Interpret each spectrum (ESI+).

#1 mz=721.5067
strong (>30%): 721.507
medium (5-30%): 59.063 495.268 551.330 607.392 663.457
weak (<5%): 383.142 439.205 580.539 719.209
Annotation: Ion formula probably C44H70N2O4P+. This ion alone may not settle the call. Estimated probability 0.87. RT 7.6 min.
Peak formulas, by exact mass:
721.507: precursor
663.457: C42H64O4P+ (loss of C2H6N2)
607.392: C38H56O4P+ (loss of C6H14N2)
551.330: C34H48O4P+ (loss of C10H22N2)
495.268: C30H40O4P+
439.205: C26H32O4P+

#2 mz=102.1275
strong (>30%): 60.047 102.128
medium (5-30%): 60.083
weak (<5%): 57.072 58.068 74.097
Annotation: Ion formula probably C6H16N+. RT 7.8 min.

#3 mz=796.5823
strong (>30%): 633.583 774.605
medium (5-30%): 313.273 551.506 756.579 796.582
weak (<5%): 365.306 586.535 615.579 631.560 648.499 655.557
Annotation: Ion C43H84NNaO8P+, likely [M+Na]+ of C43H84NO8P; structure open. Estimated probability 0.82. RT 7.8 min.
Peak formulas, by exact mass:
796.582: precursor
633.583: C41H77O4+ (loss of C2H7NNaO4P)
551.506: C35H67O4+
313.273: C19H37O3+

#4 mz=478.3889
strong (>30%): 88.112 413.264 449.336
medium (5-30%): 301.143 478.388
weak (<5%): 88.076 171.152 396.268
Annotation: Ion formula probably C29H52NO4+. This scan alone may not settle the call. Much of the strong signal is not assigned to this ion. RT 7.7 min.

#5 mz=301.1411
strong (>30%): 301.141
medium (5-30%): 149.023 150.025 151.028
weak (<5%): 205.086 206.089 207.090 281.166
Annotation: Ion C16H22NaO4+, likely [M+Na]+ of C16H22O4; structure open. RT 7.8 min.

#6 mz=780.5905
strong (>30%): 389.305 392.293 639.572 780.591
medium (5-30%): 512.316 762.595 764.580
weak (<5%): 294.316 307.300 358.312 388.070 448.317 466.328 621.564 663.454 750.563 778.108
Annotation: Tentatively the lipid PE O-40:5 (C45H82NO7P, [M+H]+). Estimated probability 0.52. RT 7.6 min.
Peak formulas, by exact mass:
780.591: precursor
639.572: C43H75O3+ (loss of C2H8NO4P)
512.316: C27H47NO6P+
389.305: C25H41O3+
307.300: C21H39O+

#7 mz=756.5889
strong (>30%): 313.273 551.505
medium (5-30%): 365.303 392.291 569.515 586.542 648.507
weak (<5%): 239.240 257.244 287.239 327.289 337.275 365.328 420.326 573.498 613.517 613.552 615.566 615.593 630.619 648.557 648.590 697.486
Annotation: Ion formula probably C43H83NO7P+. This scan alone may not settle the call. Estimated probability 0.72. RT 7.8 min.
Peak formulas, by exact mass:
551.505: C35H67O4+
392.291: C20H43NO4P+
365.303: C23H41O3+
327.289: C20H39O3+
313.273: C19H37O3+

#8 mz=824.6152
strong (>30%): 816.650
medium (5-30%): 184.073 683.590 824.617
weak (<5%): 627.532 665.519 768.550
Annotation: Ion formula probably C47H87NO8P+. Much of the strong signal is not assigned to this ion. RT 7.7 min.

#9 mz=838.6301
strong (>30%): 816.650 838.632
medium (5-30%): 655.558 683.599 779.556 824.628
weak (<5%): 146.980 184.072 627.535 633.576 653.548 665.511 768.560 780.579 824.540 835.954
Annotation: Ion formula probably C46H90NNaO8P+. RT 7.7 min.

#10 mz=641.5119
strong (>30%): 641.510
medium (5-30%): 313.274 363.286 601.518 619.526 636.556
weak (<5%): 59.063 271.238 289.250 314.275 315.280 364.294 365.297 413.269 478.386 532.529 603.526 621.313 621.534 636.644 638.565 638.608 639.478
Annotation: Ion formula probably C39H70NaO5+. RT 7.7 min.

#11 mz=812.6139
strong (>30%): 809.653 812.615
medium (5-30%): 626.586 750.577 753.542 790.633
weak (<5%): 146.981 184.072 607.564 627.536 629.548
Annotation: Ion formula C44H88NNaO8P+; adduct and structure open. RT 7.6 min.

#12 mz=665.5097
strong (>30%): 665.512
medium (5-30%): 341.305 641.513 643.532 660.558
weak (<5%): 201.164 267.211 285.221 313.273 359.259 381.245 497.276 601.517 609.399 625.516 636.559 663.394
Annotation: Ion formula probably C41H70NaO5+. RT 7.7 min.
Peak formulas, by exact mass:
665.512: precursor
359.259: C23H35O3+
341.305: C21H41O3+
313.273: C19H37O3+
285.221: C20H29O+
267.211: C20H27+
201.164: C15H21+

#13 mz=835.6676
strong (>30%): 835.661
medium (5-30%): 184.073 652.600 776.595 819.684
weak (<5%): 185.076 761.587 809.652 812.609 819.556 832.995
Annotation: Ion formula probably C47H93N2NaO6P+. Estimated probability 0.82. RT 7.6 min.
Peak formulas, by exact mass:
835.661: precursor
776.595: C44H84NNaO6P+ (loss of C3H9N)
761.587: C43H83N2NaO5P+ (loss of C4H10O)

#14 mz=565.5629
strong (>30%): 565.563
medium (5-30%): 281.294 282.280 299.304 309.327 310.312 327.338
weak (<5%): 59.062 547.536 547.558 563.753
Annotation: Likely N-[2-(hexadecanoylamino)ethyl]octadecanamide, CCCCCCCCCCCCCCCCCC(=O)NCCNC(=O)CCCCCCCCCCCCCCC or a close isomer (C36H72N2O2, [M+H]+). Estimated probability 0.73. RT 7.7 min.
Ranked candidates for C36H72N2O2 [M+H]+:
N-[2-(hexadecanoylamino)ethyl]octadecanamide, CCCCCCCCCCCCCCCCCC(=O)NCCNC(=O)CCCCCCCCCCCCCCC: 0.73
not listed: 0.27
Peak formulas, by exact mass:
565.563: precursor
547.558: C36H71N2O+ (loss of H2O)
327.338: C20H43N2O+
310.312: C20H40NO+
309.327: C20H41N2+
299.304: C18H39N2O+
282.280: C18H36NO+
281.294: C18H37N2+

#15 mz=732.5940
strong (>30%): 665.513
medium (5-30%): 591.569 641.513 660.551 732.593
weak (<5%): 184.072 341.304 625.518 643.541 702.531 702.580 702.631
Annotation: Ion formula probably C41H83NO7P+. This scan alone may not settle the call. RT 7.7 min.

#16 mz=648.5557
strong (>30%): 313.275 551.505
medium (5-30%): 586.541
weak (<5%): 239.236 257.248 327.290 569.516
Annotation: Ion formula probably C40H74NO5+. RT 7.8 min.
Peak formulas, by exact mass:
551.505: C35H67O4+ (loss of C5H7NO)
313.275: C19H37O3+

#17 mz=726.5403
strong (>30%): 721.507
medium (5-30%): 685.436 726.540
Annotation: Ion formula probably C41H77NO7P+. This scan alone may not settle the call. Much of the strong signal is not assigned to this ion. RT 7.6 min.

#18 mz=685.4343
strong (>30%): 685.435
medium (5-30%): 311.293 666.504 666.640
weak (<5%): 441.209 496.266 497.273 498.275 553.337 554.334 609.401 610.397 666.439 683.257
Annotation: Ion formula C42H63NaO4P+; adduct and structure open. This scan alone may not settle the call. RT 7.6 min.

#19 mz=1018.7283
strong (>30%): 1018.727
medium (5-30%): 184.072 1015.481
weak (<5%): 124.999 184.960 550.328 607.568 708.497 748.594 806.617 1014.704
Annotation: Probably PC 54:12, C62H100NO8P, as [M+H]+. Estimated probability 0.89. RT 7.8 min.
Peak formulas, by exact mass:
1018.727: precursor
806.617: C51H85NO4P+
184.072: C5H15NO4P+
124.999: C2H6O4P+

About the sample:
Source: Mus musculus
Time: 1 year old
Method: QTOF positive mode
Sex: male
Material: retinal tissue
Title: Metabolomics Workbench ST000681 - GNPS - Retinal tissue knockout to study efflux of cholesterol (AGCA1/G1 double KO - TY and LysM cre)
Tags: Metabolomics Workbench, ST000681, MS analysis
Repository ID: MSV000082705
